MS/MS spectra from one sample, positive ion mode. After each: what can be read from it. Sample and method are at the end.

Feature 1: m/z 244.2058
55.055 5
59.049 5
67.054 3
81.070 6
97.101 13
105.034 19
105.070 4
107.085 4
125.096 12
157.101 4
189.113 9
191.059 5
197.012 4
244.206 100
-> Small ions: 157.101 C12H13+, 107.085 C8H11+, 105.070 C8H9+, 97.101 C7H13+, 81.070 C6H9+, 67.054 C5H7+, 55.055 C4H7+. tR 256 s.

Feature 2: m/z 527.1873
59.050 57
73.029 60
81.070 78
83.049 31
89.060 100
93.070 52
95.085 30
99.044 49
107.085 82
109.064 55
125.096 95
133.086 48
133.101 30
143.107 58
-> Small ions: 143.107 C8H15O2+, 133.101 C10H13+, 133.086 C6H13O3+, 107.085 C8H11+, 99.044 C5H7O2+, 95.085 C7H11+, 93.070 C7H9+, 89.060 C4H9O2+, 83.049 C5H7O+, 81.070 C6H9+, 73.029 C3H5O2+, 59.050 C3H7O+. tR 258 s.

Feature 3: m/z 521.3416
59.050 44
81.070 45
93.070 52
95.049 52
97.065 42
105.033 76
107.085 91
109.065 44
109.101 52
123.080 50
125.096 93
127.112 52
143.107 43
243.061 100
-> Small ions: 143.107 C8H15O2+, 127.112 C8H15O+, 109.101 C8H13+, 109.065 C7H9O+, 107.085 C8H11+, 97.065 C6H9O+, 95.049 C6H7O+, 93.070 C7H9+, 81.070 C6H9+, 59.050 C3H7O+. tR 259 s.

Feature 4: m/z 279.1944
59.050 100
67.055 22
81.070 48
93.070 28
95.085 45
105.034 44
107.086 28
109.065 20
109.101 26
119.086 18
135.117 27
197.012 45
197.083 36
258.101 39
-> Ion C17H27O3+, likely [M+H]+ of C17H26O3; structure open. tR 260 s.
Annotated peaks: m/z 135.117 C10H15+; m/z 119.086 C9H11+; m/z 109.101 C8H13+; m/z 109.065 C7H9O+; m/z 107.086 C8H11+; m/z 105.034 C7H5O+; m/z 95.085 C7H11+; m/z 93.070 C7H9+; m/z 81.070 C6H9+; m/z 67.055 C5H7+; m/z 59.050 C3H7O+

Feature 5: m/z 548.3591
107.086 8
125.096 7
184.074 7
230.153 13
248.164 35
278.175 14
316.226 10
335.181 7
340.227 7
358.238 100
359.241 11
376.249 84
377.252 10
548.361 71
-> Ranked ion formulas (unconfirmed): C31H50NO7+, score 0.47. Small ions: 107.086 C8H11+. tR 267 s.

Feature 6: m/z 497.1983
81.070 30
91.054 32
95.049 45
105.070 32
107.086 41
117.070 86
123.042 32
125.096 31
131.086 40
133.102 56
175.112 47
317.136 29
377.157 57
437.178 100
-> Ranked ion formulas (unconfirmed): C22H34NaO11+, score 0.29; C28H33O6S+, score 0.12. Precursor loses C2H4O2 to 437.178, C6H12O6 to 317.136. Small ions: 133.102 C10H13+, 131.086 C10H11+, 117.070 C9H9+, 107.086 C8H11+, 105.070 C8H9+, 95.049 C6H7O+, 91.054 C7H7+, 81.070 C6H9+. tR 270 s.

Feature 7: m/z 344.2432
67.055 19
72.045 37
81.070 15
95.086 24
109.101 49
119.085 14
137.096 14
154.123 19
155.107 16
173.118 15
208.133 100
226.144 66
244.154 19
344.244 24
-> Ion formula probably C18H34NO5+. Another ion of the same compound would help confirm this. tR 278 s.
Annotated peaks: m/z 344.244 C18H34NO5+ (precursor); m/z 244.154 C12H22NO4+; m/z 226.144 C12H20NO3+; m/z 173.118 C9H17O3+; m/z 155.107 C9H15O2+; m/z 154.123 C9H16NO+; m/z 137.096 C9H13O+; m/z 119.085 C9H11+; m/z 109.101 C8H13+; m/z 95.086 C7H11+; m/z 81.070 C6H9+; m/z 67.055 C5H7+

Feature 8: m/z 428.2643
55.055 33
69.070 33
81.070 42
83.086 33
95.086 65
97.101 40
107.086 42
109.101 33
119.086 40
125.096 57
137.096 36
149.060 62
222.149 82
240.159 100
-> Ranked ion formulas (unconfirmed): C22H38NO7+, score 0.89. Under C22H38NO7+: assigned ions: 240.159 C13H22NO3+, 222.149 C13H20NO2+, 149.060 C9H9O2+, 137.096 C9H13O+, 119.086 C9H11+, 109.101 C8H13+, 107.086 C8H11+, 97.101 C7H13+, 95.086 C7H11+, 83.086 C6H11+, 81.070 C6H9+, 69.070 C5H9+, 55.055 C4H7+. tR 283 s.

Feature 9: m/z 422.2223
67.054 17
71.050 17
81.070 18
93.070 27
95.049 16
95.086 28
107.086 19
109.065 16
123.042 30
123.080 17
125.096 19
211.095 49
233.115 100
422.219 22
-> Small ions: 109.065 C7H9O+, 107.086 C8H11+, 95.086 C7H11+, 95.049 C6H7O+, 93.070 C7H9+, 81.070 C6H9+, 71.050 C4H7O+, 67.054 C5H7+. tR 294 s.

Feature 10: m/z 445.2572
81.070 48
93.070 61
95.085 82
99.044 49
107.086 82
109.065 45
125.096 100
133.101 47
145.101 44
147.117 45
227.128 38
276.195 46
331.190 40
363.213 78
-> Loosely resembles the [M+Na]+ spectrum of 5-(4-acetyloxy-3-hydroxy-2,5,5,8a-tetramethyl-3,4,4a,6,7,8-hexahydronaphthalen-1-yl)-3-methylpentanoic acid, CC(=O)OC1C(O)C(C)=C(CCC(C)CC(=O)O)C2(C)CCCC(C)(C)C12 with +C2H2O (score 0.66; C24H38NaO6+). Small ions: 147.117 C11H15+, 145.101 C11H13+, 133.101 C10H13+, 109.065 C7H9O+, 107.086 C8H11+, 99.044 C5H7O2+, 95.085 C7H11+, 93.070 C7H9+, 81.070 C6H9+. tR 303 s.

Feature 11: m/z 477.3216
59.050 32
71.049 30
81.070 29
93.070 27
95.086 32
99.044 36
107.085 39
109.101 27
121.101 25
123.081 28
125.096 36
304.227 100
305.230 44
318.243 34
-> Ion formula C28H45O6+; adduct and structure open. tR 306 s.
Annotated peaks: m/z 121.101 C9H13+; m/z 109.101 C8H13+; m/z 107.085 C8H11+; m/z 99.044 C5H7O2+; m/z 95.086 C7H11+; m/z 93.070 C7H9+; m/z 81.070 C6H9+; m/z 71.049 C4H7O+; m/z 59.050 C3H7O+

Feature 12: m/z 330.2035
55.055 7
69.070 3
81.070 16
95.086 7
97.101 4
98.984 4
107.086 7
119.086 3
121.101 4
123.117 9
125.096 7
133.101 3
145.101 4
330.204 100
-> Ion formula probably C18H29NNaO3+. tR 316 s.
Annotated peaks: m/z 330.204 C18H29NNaO3+ (precursor); m/z 145.101 C11H13+; m/z 133.101 C10H13+; m/z 123.117 C9H15+; m/z 121.101 C9H13+; m/z 119.086 C9H11+; m/z 107.086 C8H11+; m/z 97.101 C7H13+; m/z 95.086 C7H11+; m/z 81.070 C6H9+; m/z 69.070 C5H9+; m/z 55.055 C4H7+

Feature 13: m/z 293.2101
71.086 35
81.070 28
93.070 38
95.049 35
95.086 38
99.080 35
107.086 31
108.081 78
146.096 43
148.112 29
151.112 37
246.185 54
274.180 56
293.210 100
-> Ion formula C18H29O3+; adduct and structure open. tR 322 s.
Annotated peaks: m/z 293.210 C18H29O3+ (precursor); m/z 151.112 C10H15O+; m/z 107.086 C8H11+; m/z 99.080 C6H11O+; m/z 95.086 C7H11+; m/z 95.049 C6H7O+; m/z 93.070 C7H9+; m/z 81.070 C6H9+; m/z 71.086 C5H11+

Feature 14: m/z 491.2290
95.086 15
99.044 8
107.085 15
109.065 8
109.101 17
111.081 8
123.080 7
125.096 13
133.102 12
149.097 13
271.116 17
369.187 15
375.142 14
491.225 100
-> Small ions: 149.097 C10H13O+, 133.102 C10H13+, 111.081 C7H11O+, 109.101 C8H13+, 109.065 C7H9O+, 107.085 C8H11+, 99.044 C5H7O2+, 95.086 C7H11+. tR 345 s.

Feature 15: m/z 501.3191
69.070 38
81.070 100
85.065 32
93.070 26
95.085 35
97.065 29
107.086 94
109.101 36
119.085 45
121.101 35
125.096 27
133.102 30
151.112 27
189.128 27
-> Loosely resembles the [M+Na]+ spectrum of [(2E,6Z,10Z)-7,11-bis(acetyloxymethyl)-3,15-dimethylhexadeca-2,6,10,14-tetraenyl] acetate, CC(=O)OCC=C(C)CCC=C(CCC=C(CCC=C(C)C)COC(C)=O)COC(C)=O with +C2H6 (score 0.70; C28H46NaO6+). Ranked ion formulas (unconfirmed): C30H45O6+, score 0.14. Small ions: 151.112 C10H15O+, 133.102 C10H13+, 121.101 C9H13+, 119.085 C9H11+, 109.101 C8H13+, 107.086 C8H11+, 97.065 C6H9O+, 95.085 C7H11+, 93.070 C7H9+, 85.065 C5H9O+, 81.070 C6H9+, 69.070 C5H9+. tR 355 s.

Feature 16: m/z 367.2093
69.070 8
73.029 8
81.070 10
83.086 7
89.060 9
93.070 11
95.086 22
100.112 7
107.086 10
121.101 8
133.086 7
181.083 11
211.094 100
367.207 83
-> Ranked ion formulas (unconfirmed): C18H32NaO6+, score 0.09. Small ions: 133.086 C6H13O3+, 121.101 C9H13+, 107.086 C8H11+, 100.112 C6H14N+, 95.086 C7H11+, 93.070 C7H9+, 89.060 C4H9O2+, 83.086 C6H11+, 81.070 C6H9+, 73.029 C3H5O2+, 69.070 C5H9+. tR 361 s.

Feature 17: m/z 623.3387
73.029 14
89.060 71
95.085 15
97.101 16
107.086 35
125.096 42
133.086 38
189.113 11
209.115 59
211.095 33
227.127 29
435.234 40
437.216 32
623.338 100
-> Ion formula probably C31H52NaO11+. tR 361 s.
Annotated peaks: m/z 623.338 C31H52NaO11+ (precursor); m/z 435.234 C22H36NaO7+; m/z 227.127 C12H19O4+; m/z 211.095 C9H16NaO4+; m/z 209.115 C10H18NaO3+; m/z 189.113 C9H17O4+; m/z 133.086 C6H13O3+; m/z 107.086 C8H11+; m/z 97.101 C7H13+; m/z 95.085 C7H11+; m/z 89.060 C4H9O2+; m/z 73.029 C3H5O2+

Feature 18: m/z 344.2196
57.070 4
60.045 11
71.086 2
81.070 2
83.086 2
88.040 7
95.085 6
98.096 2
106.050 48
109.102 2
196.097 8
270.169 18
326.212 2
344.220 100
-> Small ions: 106.050 C3H8NO3+, 95.085 C7H11+, 88.040 C3H6NO2+, 60.045 C2H6NO+, 57.070 C4H9+. tR 367 s.

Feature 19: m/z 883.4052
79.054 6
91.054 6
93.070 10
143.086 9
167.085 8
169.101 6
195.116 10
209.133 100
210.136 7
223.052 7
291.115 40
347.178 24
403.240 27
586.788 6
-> Small ions: 169.101 C13H13+, 143.086 C11H11+, 93.070 C7H9+, 91.054 C7H7+, 79.054 C6H7+. tR 376 s.

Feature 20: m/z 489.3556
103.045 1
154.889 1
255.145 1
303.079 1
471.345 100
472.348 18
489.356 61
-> Ion formula probably C28H50NaO5+. This scan alone may not settle the call. tR 467 s.
Annotated peaks: m/z 489.356 C28H50NaO5+ (precursor); m/z 471.345 C28H48NaO4+

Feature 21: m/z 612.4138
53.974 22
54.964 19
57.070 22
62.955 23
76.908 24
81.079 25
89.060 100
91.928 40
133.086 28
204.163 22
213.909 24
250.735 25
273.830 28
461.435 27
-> Small ions: 89.060 C4H9O2+, 57.070 C4H9+. tR 487 s.

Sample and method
MS platform: Q Exactive
Method: C18 RP-UHPLC Q Exactive positive
Run type: blank
Title: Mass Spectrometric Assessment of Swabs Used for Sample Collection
